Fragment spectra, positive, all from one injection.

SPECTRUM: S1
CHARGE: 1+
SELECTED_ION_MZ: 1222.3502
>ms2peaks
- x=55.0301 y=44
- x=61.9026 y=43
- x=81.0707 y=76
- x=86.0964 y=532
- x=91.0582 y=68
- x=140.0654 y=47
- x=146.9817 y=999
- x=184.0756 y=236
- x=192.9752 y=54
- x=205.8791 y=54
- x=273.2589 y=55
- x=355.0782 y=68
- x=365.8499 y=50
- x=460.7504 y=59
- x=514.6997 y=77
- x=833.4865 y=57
Likely siloxane background ion. This scan alone may not settle the call. Elutes at 6.5 min.

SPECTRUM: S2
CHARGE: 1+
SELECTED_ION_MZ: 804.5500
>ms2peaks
- x=57.0703 y=59 = C4H9+
- x=67.0545 y=53 = C5H7+
- x=71.0731 y=41
- x=71.0857 y=52 = C5H11+
- x=81.0699 y=69 = C6H9+
- x=86.0964 y=623 = C5H12N+
- x=91.0541 y=41 = C7H7+
- x=95.0854 y=82 = C7H11+
- x=109.1012 y=34
- x=146.9817 y=999 = C2H5NaO4P+
- x=184.0733 y=518
- x=313.2726 y=59 = C19H37O3+
- x=621.4842 y=299
- x=622.4881 y=136
- x=623.4965 y=43
- x=745.4758 y=70 = C41H71NaO8P+ loss of C3H9N
- x=746.4800 y=45
- x=804.5505 y=40 = precursor
Likely formula C44H80NO8P ([M+Na]+, ion C44H80NNaO8P+). Class: Glycerophospholipids. Elutes at 6.5 min.

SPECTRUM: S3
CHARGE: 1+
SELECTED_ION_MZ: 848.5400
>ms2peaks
- x=57.0705 y=54 = C4H9+
- x=67.0549 y=54 = C5H7+
- x=71.0733 y=25
- x=71.0863 y=75 = C5H11+
- x=81.0706 y=66 = C6H9+
- x=85.1018 y=20
- x=86.0964 y=486 = C5H12N+
- x=95.0863 y=65 = C7H11+
- x=109.1017 y=46 = C8H13+
- x=146.9817 y=999 = C2H5NaO4P+
- x=184.0734 y=219
- x=597.4846 y=128
- x=598.4989 y=61
- x=721.4885 y=52
- x=723.5056 y=29
- x=780.5559 y=108
- x=781.5696 y=22
- x=782.5740 y=51
Tentative composition C45H80NNaO10P+. Another ion of the same compound would help confirm this. Elutes at 6.6 min.

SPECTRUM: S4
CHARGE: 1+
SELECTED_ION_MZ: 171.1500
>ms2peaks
- x=50.0238 y=13
- x=55.0549 y=49 = C4H7+
- x=57.0707 y=12
- x=59.0719 y=13
- x=72.0445 y=484 = C3H6NO+ loss of C6H13N
- x=73.0489 y=14
- x=83.0855 y=124 = C6H11+ loss of C3H8N2O
- x=84.0814 y=13
- x=86.0604 y=22
- x=86.0969 y=63 = C5H12N+ loss of C4H7NO
- x=89.0708 y=651 = C3H9N2O+ loss of C6H10
- x=130.0625 y=31
- x=130.0875 y=16
- x=171.1490 y=999 = precursor
Likely formula C9H18N2O ([M+H]+, ion C9H19N2O+). Elutes at 6.6 min.
Structure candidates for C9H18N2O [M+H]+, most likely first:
  3-Cyclohexyl-1,1-dimethylurea, CN(C)C(=O)NC1CCCCC1 (0.28)
  not listed (0.72)

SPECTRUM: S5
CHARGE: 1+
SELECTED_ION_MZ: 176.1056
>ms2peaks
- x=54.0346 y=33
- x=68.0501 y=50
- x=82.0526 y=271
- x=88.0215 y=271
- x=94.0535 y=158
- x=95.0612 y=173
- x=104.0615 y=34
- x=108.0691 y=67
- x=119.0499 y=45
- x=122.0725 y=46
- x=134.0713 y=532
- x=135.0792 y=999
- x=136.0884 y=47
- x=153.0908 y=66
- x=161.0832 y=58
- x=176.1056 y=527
Tentative composition C11H14NO+. This scan alone may not settle the call. Elutes at 6.6 min.

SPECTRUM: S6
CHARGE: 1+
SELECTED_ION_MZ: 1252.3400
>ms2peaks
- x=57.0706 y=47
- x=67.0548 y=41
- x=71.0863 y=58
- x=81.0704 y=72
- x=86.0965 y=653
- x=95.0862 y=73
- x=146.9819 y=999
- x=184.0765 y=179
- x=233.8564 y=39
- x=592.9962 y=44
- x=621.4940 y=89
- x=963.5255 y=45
Fragments with one fitting formula: 95.0862 C7H11+, 86.0965 C5H12N+, 81.0704 C6H9+, 71.0863 C5H11+. Commonly read as 86.0965 (leucine or isoleucine immonium), though other structures fit. No formula scored well. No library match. Elutes at 6.7 min.

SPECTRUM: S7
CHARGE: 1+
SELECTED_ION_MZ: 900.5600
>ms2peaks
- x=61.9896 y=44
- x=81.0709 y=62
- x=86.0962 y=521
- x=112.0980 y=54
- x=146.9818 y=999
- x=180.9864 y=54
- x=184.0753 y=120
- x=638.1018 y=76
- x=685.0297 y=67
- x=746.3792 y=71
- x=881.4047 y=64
Fragments with one fitting formula: 86.0962 C5H12N+, 81.0709 C6H9+. No formula scored well. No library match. Elutes at 6.7 min.

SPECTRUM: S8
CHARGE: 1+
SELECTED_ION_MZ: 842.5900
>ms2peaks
- x=57.0705 y=67 = C4H9+
- x=69.0703 y=59 = C5H9+
- x=81.0706 y=70 = C6H9+
- x=86.0964 y=476 = C5H12N+
- x=95.0860 y=47 = C7H11+
- x=106.9484 y=51
- x=146.9816 y=548
- x=181.1421 y=53
- x=184.0732 y=999 = C5H15NO4P+
- x=185.0776 y=90
- x=315.0350 y=48
- x=349.8903 y=53
- x=367.0157 y=58
- x=534.2549 y=64
- x=688.6190 y=65
A weak lead: PC 38:4;O2, C46H84NO10P, [M+H]+. Elutes at 6.7 min.

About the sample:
Organism or sample type: Homo sapiens
MS platform: Q Exactive
Preparation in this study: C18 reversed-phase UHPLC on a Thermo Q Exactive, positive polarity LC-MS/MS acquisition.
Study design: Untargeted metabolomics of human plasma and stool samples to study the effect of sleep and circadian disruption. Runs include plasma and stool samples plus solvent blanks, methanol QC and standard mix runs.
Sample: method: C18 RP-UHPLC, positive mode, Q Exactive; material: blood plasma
Data set: ONR HumanStudy
